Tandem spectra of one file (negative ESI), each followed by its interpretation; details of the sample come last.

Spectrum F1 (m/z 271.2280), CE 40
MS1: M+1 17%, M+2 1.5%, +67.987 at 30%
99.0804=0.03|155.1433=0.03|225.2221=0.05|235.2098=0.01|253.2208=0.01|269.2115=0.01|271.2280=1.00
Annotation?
Losses from the precursor: CH2O2 to 225.2221. It comes off at 8.2 min.

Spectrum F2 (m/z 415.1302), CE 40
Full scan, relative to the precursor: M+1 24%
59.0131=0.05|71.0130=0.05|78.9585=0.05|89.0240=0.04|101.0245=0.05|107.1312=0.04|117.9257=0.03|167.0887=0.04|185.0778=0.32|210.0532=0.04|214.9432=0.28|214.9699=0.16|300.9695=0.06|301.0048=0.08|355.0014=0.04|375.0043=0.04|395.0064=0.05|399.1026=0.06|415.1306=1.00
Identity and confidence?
No confident match or formula. It comes off at 8.0 min.

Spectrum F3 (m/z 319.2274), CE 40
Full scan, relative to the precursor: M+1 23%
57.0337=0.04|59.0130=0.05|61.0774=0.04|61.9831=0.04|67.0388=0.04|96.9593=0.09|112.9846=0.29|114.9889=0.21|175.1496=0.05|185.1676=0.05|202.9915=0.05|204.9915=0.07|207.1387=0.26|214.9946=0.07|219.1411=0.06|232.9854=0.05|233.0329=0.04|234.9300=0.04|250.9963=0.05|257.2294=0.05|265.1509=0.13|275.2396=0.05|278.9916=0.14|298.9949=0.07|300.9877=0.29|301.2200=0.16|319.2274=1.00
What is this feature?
Ion C20H31O3-, likely [M-H]- of C20H32O3; structure open. It comes off at 7.9 min.

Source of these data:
Species: Triticum aestivum
MS platform: Thermo Q Exactive HF-X Orbitrap
Study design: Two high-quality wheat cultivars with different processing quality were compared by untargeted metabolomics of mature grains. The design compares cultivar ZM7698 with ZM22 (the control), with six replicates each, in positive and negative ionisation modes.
Preparation in this study: Grains (100 mg) ground in liquid nitrogen, extracted with 80% methanol, diluted to 53% methanol. Hypersil Gold C18 column, 12-min gradient, Q Exactive HF-X, positive and negative polarity.
Method: negative polarity, C18
Strain: Zhoumai 22
Material: grain
Extract: 80% methanol
Study: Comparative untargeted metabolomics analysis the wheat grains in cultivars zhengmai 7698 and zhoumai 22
